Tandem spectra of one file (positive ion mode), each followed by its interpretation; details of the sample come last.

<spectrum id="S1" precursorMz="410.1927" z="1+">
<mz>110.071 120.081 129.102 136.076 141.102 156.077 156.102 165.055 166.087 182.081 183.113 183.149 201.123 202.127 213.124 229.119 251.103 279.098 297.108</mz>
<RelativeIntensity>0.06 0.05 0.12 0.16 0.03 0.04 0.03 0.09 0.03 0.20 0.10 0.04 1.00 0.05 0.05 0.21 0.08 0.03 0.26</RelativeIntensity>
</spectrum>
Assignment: Peaks explained: 297.108 C13H17N2O6+, 201.123 C9H17N2O3+. Tentatively Ile-Asp-Tyr, CCC(C)C(N)C(=O)NC(CC(=O)O)C(=O)NC(Cc1ccc(O)cc1)C(=O)O or a related isomer (C19H27N3O7, [M+H]+). Class: Polypeptides. Estimated probability 0.51. It comes off at 116 s.

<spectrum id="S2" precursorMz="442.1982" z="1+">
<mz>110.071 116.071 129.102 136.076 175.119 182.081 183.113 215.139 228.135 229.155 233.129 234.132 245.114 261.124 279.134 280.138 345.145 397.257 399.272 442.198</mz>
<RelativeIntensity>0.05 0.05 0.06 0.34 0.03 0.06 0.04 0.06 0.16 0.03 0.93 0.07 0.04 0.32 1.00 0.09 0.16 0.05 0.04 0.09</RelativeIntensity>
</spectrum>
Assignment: Peaks explained: 279.134 C14H19N2O4+, 261.124 C14H17N2O3+, 233.129 C13H17N2O2+, 136.076 C8H10NO+. Tentatively Pro-Tyr-Tyr, O=C(O)C(Cc1ccc(O)cc1)NC(=O)C(Cc1ccc(O)cc1)NC(=O)C1CCCN1 or a related isomer (C23H27N3O6, [M+H]+). Class: Polypeptides. Estimated probability 0.52. It comes off at 119 s.
Chance of each structure for C23H27N3O6 [M+H]+: Pro-Tyr-Tyr, O=C(O)C(Cc1ccc(O)cc1)NC(=O)C(Cc1ccc(O)cc1)NC(=O)C1CCCN1 0.38; something else 0.62

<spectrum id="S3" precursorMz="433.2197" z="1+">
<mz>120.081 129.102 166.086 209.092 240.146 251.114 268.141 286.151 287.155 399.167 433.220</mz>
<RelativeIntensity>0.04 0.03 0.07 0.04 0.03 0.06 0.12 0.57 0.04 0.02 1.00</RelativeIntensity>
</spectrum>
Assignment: Fragment formulas: 286.151 C11H20N5O4+, 268.141 C11H18N5O3+. Ion C20H29N6O5+, likely [M+H]+ of C20H28N6O5; structure open. Class: Polypeptides. Estimated probability 0.87. It comes off at 119 s.

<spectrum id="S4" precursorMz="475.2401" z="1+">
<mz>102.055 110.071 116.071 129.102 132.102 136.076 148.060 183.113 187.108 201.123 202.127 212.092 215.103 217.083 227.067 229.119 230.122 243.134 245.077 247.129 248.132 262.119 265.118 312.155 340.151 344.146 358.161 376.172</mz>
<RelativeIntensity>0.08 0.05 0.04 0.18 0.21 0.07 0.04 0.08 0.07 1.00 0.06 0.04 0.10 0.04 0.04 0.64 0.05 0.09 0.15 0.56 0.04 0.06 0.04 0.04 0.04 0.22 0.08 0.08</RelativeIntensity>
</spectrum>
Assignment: Ion C20H35N4O9+, likely [M+H]+ of C20H34N4O9; structure open. A better scan would help confirm this. Estimated probability 0.93. It comes off at 112 s.

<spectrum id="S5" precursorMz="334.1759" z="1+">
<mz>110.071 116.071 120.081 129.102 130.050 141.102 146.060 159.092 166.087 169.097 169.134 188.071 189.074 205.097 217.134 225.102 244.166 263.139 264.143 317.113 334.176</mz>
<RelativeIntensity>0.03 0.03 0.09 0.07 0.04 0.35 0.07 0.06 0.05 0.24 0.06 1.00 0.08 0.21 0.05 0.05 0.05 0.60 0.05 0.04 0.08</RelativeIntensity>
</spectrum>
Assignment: Ion C17H24N3O4+, likely [M+H]+ of C17H23N3O4; structure open. A better scan would help confirm this. Estimated probability 0.84. It comes off at 126 s.

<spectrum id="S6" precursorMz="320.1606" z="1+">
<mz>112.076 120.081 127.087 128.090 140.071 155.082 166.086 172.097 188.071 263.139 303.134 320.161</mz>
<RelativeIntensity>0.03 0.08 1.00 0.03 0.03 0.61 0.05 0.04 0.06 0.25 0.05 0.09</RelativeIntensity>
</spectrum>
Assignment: Fragments: 303.134 C16H19N2O4+, 263.139 C14H19N2O3+, 188.071 C11H10NO2+, 166.086 C9H12NO2+, 155.082 C7H11N2O2+, 127.087 C6H11N2O+. Likely Gly-Pro-Phe, NCC(=O)N1CCCC1C(=O)NC(Cc1ccccc1)C(=O)O or a close isomer (C16H21N3O4, [M+H]+). Class: Polypeptides. Estimated probability 0.74. It comes off at 121 s.
Chance of each structure for C16H21N3O4 [M+H]+: Gly-Pro-Phe, NCC(=O)N1CCCC1C(=O)NC(Cc1ccccc1)C(=O)O 0.74; something else 0.26

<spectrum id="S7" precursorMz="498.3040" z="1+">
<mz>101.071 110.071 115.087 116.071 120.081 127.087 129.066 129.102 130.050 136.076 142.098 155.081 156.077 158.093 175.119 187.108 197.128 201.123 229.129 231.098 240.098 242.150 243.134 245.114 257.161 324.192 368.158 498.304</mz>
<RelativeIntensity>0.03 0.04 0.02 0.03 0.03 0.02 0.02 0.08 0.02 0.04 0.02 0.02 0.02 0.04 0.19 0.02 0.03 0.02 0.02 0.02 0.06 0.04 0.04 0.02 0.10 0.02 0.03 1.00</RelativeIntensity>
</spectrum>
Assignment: Tentative composition C22H40N7O6+. Another ion of the same compound would help confirm this. Estimated probability 0.60. It comes off at 117 s.

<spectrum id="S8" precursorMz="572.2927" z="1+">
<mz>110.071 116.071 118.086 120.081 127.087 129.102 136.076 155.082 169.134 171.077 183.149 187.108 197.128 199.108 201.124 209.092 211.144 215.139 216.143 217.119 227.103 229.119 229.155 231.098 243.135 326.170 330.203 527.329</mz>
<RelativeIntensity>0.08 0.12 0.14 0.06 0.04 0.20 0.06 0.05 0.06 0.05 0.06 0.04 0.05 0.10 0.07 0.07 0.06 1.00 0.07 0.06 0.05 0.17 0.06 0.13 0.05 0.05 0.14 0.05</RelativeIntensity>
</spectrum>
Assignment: Ion C25H42N5O10+, likely [M+H]+ of C25H41N5O10; structure open. A better scan would help confirm this. Estimated probability 0.83. It comes off at 124 s.

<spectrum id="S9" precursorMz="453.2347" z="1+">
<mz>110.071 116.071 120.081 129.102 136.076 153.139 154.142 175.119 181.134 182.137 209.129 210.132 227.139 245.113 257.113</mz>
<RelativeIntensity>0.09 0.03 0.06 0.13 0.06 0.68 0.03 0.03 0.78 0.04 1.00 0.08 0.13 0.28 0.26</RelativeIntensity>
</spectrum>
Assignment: Main product ions: 245.113 C10H17N2O5+, 209.129 C11H17N2O2+, 181.134 C10H17N2O+, 153.139 C9H17N2+. Ion C21H33N4O7+, likely [M+H]+ of C21H32N4O7; structure open. Estimated probability 0.85. It comes off at 113 s.

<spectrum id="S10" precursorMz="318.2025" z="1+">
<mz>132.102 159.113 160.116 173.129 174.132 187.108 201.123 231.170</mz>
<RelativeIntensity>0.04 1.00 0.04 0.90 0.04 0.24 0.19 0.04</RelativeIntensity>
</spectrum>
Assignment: Main product ions: 173.129 C8H17N2O2+, 159.113 C7H15N2O2+. Ion C14H28N3O5+, likely [M+H]+ of C14H27N3O5; structure open. Class: Carboxylic acids and derivatives. Estimated probability 1.00. It comes off at 115 s.
Chance of each structure for C14H27N3O5 [M+H]+: Ser-Val-Leu, CC(C)CC(NC(=O)C(NC(=O)C(N)CO)C(C)C)C(=O)O 0.25; Ser-Val-Ile, CCC(C)C(NC(=O)C(NC(=O)C(N)CO)C(C)C)C(=O)O 0.12; something else 0.63

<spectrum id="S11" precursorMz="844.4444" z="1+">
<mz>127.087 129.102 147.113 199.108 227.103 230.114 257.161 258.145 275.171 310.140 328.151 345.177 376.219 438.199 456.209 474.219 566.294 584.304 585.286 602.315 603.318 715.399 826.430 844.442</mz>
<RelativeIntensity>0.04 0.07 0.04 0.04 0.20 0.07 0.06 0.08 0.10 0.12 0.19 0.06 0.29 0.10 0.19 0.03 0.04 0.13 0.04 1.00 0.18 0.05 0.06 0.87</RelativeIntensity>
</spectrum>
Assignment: Fragments: 328.151 C14H22N3O6+, 310.140 C14H20N3O5+, 275.171 C11H23N4O4+, 258.145 C11H20N3O4+, 230.114 C9H16N3O4+, 227.103 C10H15N2O4+. Tentative composition C36H62N9O14+. Estimated probability 0.68. It comes off at 114 s.

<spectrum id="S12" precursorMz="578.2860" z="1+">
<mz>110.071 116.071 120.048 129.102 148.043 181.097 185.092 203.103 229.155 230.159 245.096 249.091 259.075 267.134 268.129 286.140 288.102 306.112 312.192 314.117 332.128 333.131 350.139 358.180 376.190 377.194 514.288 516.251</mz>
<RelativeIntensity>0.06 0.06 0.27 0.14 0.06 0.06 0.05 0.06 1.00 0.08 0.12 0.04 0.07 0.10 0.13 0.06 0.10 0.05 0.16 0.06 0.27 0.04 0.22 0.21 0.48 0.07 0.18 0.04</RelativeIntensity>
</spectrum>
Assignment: Assigned ions: 376.190 C16H30N3O5S+, 332.128 C13H22N3O5S+, 229.155 C11H21N2O3+, 120.048 C4H10NOS+. Tentative composition C24H44N5O9S+. Estimated probability 0.59. It comes off at 108 s.

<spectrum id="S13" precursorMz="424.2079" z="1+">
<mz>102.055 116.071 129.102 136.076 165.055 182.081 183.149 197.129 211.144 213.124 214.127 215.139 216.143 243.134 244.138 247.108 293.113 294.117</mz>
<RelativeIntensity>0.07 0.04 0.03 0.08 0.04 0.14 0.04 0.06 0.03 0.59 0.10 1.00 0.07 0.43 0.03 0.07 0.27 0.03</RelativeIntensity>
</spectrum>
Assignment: Main product ions: 293.113 C14H17N2O5+, 243.134 C11H19N2O4+, 215.139 C10H19N2O3+, 213.124 C10H17N2O3+. Tentatively Ile-Tyr-Glu, CCC(C)C(N)C(=O)NC(Cc1ccc(O)cc1)C(=O)NC(CCC(=O)O)C(=O)O or a related isomer (C20H29N3O7, [M+H]+). Estimated probability 0.52. It comes off at 124 s.

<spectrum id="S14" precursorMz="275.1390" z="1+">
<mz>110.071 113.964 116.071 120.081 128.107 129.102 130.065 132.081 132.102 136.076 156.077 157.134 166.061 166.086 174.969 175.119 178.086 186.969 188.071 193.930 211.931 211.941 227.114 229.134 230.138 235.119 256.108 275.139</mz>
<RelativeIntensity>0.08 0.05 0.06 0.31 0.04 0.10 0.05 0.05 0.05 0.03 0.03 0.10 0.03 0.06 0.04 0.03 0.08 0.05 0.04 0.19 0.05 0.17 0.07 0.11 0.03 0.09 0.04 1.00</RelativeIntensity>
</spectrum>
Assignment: Neutral losses: CH2O2 to 229.134. Peaks explained: 229.134 C14H17N2O+, 178.086 C10H12NO2+, 166.086 C9H12NO2+, 116.071 C5H10NO2+. Tentative composition C15H19N2O3+. It comes off at 112 s.

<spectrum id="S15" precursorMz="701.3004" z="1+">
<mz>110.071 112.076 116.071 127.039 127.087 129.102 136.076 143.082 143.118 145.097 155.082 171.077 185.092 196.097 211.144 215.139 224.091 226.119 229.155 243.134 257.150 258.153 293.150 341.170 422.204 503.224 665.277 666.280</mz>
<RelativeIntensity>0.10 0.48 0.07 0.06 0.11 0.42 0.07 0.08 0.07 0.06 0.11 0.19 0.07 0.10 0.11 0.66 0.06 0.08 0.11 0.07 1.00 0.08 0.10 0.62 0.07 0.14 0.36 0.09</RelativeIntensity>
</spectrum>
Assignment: Small ions: 171.077 C7H11N2O3+, 155.082 C7H11N2O2+, 143.118 C7H15N2O+, 143.082 C6H11N2O2+, 127.087 C6H11N2O+, 116.071 C5H10NO2+, 112.076 C6H10NO+, 110.071 C5H8N3+. Candidate ion formulas, none certain: C38H45N4O7S+, score 0.09. It comes off at 119 s.

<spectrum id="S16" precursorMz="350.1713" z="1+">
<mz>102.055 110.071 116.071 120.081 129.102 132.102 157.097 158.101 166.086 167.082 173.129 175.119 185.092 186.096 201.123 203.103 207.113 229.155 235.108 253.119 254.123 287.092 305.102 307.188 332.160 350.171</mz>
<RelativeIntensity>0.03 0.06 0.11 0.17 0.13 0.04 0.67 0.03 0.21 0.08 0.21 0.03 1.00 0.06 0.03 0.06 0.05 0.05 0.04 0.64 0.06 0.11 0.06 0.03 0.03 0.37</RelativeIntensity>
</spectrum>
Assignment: Assigned ions: 253.119 C12H17N2O4+, 185.092 C8H13N2O3+, 173.129 C8H17N2O2+, 166.086 C9H12NO2+, 157.097 C7H13N2O2+, 116.071 C5H10NO2+. Tentatively Pro-Ser-Phe, O=C(O)C(Cc1ccccc1)NC(=O)C(CO)NC(=O)C1CCCN1 or a related isomer (C17H23N3O5, [M+H]+). Estimated probability 0.69. It comes off at 110 s.
Chance of each structure for C17H23N3O5 [M+H]+: Pro-Ser-Phe, O=C(O)C(Cc1ccccc1)NC(=O)C(CO)NC(=O)C1CCCN1 0.69; something else 0.31

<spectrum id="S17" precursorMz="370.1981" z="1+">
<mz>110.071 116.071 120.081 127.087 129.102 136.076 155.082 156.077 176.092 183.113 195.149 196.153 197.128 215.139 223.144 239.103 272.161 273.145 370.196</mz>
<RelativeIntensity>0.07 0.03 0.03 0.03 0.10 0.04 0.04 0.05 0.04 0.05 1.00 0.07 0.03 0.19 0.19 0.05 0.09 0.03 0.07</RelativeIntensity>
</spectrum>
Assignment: Main product ions: 272.161 C12H22N3O4+, 223.144 C12H19N2O2+, 215.139 C10H19N2O3+, 195.149 C11H19N2O+, 183.113 C9H15N2O2+, 110.071 C5H8N3+. Ion C17H28N3O6+, likely [M+H]+ of C17H27N3O6; structure open. Estimated probability 0.81. It comes off at 110 s.

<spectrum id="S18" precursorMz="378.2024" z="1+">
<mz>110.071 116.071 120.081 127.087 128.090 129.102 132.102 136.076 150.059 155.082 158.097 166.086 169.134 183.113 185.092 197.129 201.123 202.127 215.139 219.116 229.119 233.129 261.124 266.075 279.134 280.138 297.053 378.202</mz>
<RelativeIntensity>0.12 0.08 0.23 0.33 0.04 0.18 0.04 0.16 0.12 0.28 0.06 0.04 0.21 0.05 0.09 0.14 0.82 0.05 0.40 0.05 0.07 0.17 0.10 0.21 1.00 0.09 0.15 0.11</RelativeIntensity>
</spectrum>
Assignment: Tentatively Val-Pro-Tyr, CC(C)C(N)C(=O)N1CCCC1C(=O)NC(Cc1ccc(O)cc1)C(=O)O or a related isomer (C19H27N3O5, [M+H]+). Class: Carboxylic acids and derivatives. A better scan would help confirm this. Estimated probability 0.59. It comes off at 117 s.
Chance of each structure for C19H27N3O5 [M+H]+: Val-Pro-Tyr, CC(C)C(N)C(=O)N1CCCC1C(=O)NC(Cc1ccc(O)cc1)C(=O)O 0.59; something else 0.41

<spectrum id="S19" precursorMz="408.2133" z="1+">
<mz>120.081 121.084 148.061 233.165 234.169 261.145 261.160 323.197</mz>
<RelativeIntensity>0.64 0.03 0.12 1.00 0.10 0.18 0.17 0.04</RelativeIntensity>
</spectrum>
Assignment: Main product ions: 261.160 C15H21N2O2+, 261.145 C11H21N2O5+, 233.165 C14H21N2O+. Tentatively Phe-Leu-Glu, CC(C)CC(NC(=O)C(N)Cc1ccccc1)C(=O)NC(CCC(=O)O)C(=O)O or a related isomer (C20H29N3O6, [M+H]+). Class: Polypeptides. Estimated probability 0.53. It comes off at 128 s.
Chance of each structure for C20H29N3O6 [M+H]+: Phe-Leu-Glu, CC(C)CC(NC(=O)C(N)Cc1ccccc1)C(=O)NC(CCC(=O)O)C(=O)O 0.16; Phe-Ile-Glu, CCC(C)C(NC(=O)C(N)Cc1ccccc1)C(=O)NC(CCC(=O)O)C(=O)O 0.11; Ile-Phe-Glu, CCC(C)C(N)C(=O)NC(Cc1ccccc1)C(=O)NC(CCC(=O)O)C(=O)O 0.03; something else 0.70

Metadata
Organism or sample type: Mycobacterium sp. YR708
MS platform: Q Exactive
Sample metadata: medium: R2A; strain: Mycobacterium sp. YR708; extract: methanol-water (1:1); method: C18 reverse phase, positive mode, Q Exactive; material: culture supernatant
Title: Populus trees 153 microbial isolates
